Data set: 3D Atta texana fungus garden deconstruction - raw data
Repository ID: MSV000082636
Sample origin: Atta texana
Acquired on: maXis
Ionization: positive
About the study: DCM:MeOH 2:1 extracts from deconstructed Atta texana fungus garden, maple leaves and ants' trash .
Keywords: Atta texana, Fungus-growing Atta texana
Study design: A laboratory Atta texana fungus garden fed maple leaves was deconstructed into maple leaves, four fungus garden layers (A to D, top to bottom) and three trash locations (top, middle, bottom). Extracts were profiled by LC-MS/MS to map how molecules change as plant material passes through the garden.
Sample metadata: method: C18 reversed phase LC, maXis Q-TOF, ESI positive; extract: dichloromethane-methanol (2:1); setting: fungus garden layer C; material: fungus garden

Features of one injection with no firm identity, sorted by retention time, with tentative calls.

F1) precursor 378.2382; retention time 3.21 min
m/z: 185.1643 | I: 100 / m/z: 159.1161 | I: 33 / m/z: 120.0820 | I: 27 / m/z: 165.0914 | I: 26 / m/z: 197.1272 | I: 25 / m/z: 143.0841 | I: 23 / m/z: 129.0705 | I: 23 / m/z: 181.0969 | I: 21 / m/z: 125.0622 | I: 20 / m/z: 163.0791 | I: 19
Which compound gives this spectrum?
Ion C20H32N3O4+, likely [M+H]+ of C20H31N3O4; structure open.
Chance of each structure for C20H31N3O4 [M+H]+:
- Ile-Val-Phe, CCC(C)C(N)C(=O)NC(C(=O)NC(Cc1ccccc1)C(=O)O)C(C)C: 0.10
- Val-Ile-Phe, CCC(C)C(NC(=O)C(N)C(C)C)C(=O)NC(Cc1ccccc1)C(=O)O: 0.08
- Leu-Val-Phe, CC(C)CC(N)C(=O)NC(C(=O)NC(Cc1ccccc1)C(=O)O)C(C)C: 0.04
- Val-Leu-Phe, CC(C)CC(NC(=O)C(N)C(C)C)C(=O)NC(Cc1ccccc1)C(=O)O: 0.04
- other: 0.74
Annotated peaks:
- 129.0705 C10H9+
- 159.1161 C12H15+
- 165.0914 C10H13O2+
- 181.0969 C9H13N2O2+
- 185.1643 C10H21N2O+

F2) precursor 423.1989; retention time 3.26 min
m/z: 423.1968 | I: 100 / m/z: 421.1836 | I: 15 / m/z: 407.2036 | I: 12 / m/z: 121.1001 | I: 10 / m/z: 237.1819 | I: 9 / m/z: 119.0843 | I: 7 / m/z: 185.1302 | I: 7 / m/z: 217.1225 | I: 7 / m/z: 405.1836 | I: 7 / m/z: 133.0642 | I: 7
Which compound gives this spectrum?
Tentative composition C20H32NaO8+.

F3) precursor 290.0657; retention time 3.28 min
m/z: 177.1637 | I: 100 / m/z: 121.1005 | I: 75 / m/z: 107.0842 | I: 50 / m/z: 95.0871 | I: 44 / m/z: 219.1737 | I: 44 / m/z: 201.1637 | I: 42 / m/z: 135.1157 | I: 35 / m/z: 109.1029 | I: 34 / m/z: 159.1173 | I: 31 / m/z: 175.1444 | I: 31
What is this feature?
The ion is C14H12NO6+. This scan alone may not settle the call. Much of the strong signal is not assigned to this ion.
